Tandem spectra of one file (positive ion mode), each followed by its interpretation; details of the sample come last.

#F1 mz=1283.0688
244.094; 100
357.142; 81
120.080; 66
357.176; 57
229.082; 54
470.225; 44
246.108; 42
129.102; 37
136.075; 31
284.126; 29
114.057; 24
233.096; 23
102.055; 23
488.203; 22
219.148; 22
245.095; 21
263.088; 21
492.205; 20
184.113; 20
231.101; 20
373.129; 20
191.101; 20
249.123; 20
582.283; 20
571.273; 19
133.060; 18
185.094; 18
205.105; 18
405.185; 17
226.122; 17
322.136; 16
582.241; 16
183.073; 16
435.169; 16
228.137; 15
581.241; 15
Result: Small ions: 120.080 C8H10N+, 102.055 C4H8NO2+. Often a marker: 120.080 (phenylalanine immonium); isomers are possible. No formula scored well. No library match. Retention time: 424 s.

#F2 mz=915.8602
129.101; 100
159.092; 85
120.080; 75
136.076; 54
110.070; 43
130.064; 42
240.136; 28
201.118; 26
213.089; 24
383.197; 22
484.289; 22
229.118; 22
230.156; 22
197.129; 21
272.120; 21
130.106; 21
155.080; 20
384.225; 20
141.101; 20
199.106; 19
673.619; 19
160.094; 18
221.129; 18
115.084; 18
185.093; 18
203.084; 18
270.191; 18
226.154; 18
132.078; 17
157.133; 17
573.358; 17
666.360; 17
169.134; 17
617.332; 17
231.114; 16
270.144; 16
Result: Small ions: 169.134 C9H17N2O+, 136.076 C8H10NO+, 120.080 C8H10N+. Often a marker: 136.076 (tyrosine immonium), 120.080 (phenylalanine immonium); isomers are possible. No formula scored well. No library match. Retention time: 424 s.

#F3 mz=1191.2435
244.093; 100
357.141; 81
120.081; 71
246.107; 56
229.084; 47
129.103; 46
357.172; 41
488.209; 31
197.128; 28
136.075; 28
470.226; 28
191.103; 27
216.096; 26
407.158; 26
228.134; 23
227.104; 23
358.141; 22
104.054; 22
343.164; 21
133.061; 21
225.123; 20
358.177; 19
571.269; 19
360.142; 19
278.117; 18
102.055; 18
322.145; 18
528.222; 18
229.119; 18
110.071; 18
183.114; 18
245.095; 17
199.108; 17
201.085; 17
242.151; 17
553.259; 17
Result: Small ions: 129.103 C6H13N2O+, 120.081 C8H10N+, 102.055 C4H8NO2+. Often a marker: 120.081 (phenylalanine immonium); isomers are possible. No formula scored well. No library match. Retention time: 425 s.

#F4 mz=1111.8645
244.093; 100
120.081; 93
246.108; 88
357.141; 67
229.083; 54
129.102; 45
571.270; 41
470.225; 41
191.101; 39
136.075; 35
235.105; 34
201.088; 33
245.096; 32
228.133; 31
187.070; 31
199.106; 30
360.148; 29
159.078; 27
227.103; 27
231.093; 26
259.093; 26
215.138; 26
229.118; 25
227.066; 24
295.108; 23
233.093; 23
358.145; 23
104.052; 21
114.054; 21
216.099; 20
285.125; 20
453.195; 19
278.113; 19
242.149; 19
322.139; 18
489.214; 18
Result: Small ions: 129.102 C6H13N2O+, 120.081 C8H10N+. Often a marker: 120.081 (phenylalanine immonium); isomers are possible. No formula scored well. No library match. Retention time: 425 s.

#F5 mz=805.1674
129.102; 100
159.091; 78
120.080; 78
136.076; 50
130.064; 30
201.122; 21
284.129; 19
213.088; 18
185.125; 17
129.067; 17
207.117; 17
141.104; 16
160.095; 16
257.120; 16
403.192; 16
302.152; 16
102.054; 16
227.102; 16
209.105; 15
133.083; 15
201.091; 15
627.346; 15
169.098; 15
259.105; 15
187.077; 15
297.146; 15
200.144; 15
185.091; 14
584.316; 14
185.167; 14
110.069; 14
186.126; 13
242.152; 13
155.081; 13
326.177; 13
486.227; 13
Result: Small ions: 136.076 C8H10NO+, 102.054 C4H8NO2+. Often a marker: 136.076 (tyrosine immonium); isomers are possible. No formula scored well. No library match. Retention time: 426 s.

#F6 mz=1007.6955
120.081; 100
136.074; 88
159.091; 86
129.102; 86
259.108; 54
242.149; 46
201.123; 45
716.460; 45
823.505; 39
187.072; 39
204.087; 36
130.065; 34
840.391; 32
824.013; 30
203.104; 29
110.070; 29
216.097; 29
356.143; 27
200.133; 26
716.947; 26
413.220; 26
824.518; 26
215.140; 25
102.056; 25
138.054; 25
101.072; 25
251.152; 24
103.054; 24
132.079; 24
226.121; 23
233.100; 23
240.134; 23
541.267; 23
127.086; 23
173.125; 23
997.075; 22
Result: Small ions: 159.091 C10H11N2+, 130.065 C9H8N+, 120.081 C8H10N+, 103.054 C8H7+. Often a marker: 159.091 (tryptophan immonium), 130.065 (indole methylene), 120.081 (phenylalanine immonium); isomers are possible. No formula scored well. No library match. Retention time: 428 s.

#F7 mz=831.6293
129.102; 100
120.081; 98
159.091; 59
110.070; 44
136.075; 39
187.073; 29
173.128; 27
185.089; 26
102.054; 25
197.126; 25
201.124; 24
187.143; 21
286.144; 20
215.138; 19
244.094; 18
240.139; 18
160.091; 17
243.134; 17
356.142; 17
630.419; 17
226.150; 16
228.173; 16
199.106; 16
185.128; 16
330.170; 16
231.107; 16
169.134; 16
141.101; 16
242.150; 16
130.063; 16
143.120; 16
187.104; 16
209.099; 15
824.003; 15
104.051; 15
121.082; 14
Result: Small ions: 169.134 C9H17N2O+, 159.091 C10H11N2+, 120.081 C8H10N+, 110.070 C5H8N3+, 102.054 C4H8NO2+. Often a marker: 159.091 (tryptophan immonium), 120.081 (phenylalanine immonium), 110.070 (histidine immonium); isomers are possible. No formula scored well. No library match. Retention time: 429 s.

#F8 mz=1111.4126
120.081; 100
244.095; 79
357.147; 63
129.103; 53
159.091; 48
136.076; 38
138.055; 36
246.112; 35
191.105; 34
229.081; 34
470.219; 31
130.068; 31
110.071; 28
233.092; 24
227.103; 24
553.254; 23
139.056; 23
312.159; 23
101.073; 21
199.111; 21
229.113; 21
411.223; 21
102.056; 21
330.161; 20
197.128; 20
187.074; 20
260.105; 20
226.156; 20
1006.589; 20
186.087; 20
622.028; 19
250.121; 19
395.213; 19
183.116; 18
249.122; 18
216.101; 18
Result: Small ions: 159.091 C10H11N2+, 138.055 C7H8NO2+, 120.081 C8H10N+. Often a marker: 159.091 (tryptophan immonium), 120.081 (phenylalanine immonium); isomers are possible. No formula scored well. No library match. Retention time: 430 s.

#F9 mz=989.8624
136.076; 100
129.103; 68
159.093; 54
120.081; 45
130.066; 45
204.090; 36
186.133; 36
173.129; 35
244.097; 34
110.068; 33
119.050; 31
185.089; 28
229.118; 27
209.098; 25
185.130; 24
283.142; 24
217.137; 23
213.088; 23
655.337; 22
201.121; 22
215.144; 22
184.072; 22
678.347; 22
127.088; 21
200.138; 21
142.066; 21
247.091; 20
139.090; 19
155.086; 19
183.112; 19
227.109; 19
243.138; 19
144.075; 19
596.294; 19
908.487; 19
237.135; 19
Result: Small ions: 155.086 C12H11+, 144.075 C5H10N3O2+, 130.066 C9H8N+, 129.103 C6H13N2O+, 120.081 C8H10N+. Often a marker: 130.066 (indole methylene), 120.081 (phenylalanine immonium); isomers are possible. No formula scored well. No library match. Retention time: 433 s.

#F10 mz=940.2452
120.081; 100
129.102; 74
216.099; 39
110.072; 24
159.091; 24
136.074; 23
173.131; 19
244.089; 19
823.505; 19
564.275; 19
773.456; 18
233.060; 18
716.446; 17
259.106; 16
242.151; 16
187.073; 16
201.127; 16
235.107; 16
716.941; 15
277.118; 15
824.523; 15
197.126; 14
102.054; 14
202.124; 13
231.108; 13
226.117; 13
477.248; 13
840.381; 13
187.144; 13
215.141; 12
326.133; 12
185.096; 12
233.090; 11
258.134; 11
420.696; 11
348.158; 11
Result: Small ions: 159.091 C10H11N2+, 120.081 C8H10N+, 102.054 C4H8NO2+. Often a marker: 159.091 (tryptophan immonium), 120.081 (phenylalanine immonium); isomers are possible. No formula scored well. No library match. Retention time: 435 s.

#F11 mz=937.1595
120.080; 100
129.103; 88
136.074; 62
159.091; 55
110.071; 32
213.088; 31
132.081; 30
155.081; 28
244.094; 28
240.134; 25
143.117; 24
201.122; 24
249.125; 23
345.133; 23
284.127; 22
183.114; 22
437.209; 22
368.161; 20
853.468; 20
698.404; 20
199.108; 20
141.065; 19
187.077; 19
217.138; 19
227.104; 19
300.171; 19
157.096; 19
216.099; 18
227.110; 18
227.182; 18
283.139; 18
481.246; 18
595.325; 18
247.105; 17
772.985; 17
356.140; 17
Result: Small ions: 159.091 C10H11N2+, 141.065 C6H9N2O2+, 132.081 C9H10N+, 129.103 C6H13N2O+, 120.080 C8H10N+. Often a marker: 159.091 (tryptophan immonium), 120.080 (phenylalanine immonium); isomers are possible. No formula scored well. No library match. Retention time: 435 s.

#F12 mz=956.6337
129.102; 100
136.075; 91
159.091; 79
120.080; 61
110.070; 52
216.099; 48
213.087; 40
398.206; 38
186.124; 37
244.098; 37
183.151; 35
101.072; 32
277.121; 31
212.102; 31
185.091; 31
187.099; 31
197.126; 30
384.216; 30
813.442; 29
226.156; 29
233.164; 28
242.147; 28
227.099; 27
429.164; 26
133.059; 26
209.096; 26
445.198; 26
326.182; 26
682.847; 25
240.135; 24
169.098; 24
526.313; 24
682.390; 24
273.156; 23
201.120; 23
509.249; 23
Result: Small ions: 129.102 C6H13N2O+, 120.080 C8H10N+, 110.070 C5H8N3+, 101.072 C4H9N2O+. Often a marker: 120.080 (phenylalanine immonium), 110.070 (histidine immonium); isomers are possible. No formula scored well. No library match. Retention time: 439 s.

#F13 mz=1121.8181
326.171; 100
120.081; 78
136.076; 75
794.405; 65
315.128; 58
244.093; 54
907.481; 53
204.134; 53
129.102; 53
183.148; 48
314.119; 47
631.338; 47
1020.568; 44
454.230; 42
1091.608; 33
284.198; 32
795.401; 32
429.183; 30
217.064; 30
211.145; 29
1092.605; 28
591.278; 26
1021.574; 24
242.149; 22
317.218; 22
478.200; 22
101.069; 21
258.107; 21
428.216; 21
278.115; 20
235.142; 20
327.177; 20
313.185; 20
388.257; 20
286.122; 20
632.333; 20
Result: Small ions: 136.076 C8H10NO+, 120.081 C8H10N+. Often a marker: 136.076 (tyrosine immonium), 120.081 (phenylalanine immonium); isomers are possible. No formula scored well. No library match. Retention time: 440 s.

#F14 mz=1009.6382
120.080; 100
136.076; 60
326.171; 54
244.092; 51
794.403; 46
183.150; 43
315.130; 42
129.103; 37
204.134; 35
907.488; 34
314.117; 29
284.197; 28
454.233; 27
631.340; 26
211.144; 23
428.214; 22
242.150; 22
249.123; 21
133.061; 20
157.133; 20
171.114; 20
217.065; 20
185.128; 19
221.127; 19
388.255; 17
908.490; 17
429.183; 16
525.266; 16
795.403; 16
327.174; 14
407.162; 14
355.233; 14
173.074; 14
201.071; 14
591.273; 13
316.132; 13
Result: Small ions: 157.133 C8H17N2O+, 136.076 C8H10NO+, 129.103 C6H13N2O+, 120.080 C8H10N+. Often a marker: 136.076 (tyrosine immonium), 120.080 (phenylalanine immonium); isomers are possible. No formula scored well. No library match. Retention time: 441 s.

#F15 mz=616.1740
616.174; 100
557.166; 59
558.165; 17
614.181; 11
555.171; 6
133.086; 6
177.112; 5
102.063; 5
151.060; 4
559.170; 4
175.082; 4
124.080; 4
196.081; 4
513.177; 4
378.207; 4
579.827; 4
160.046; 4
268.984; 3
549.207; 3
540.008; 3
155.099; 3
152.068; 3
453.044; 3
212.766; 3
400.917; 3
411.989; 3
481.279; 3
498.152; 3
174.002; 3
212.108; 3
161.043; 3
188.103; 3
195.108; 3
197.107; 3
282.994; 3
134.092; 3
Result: Candidate ion formulas, none certain: C30H29F3N3O6S+ 0.26. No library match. Retention time: 442 s.

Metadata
Sample origin: Homo sapiens
Mass spectrometer: maXis
Method: aqueous extract, maXis
Material: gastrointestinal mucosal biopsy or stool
Study: Human dataset
Repository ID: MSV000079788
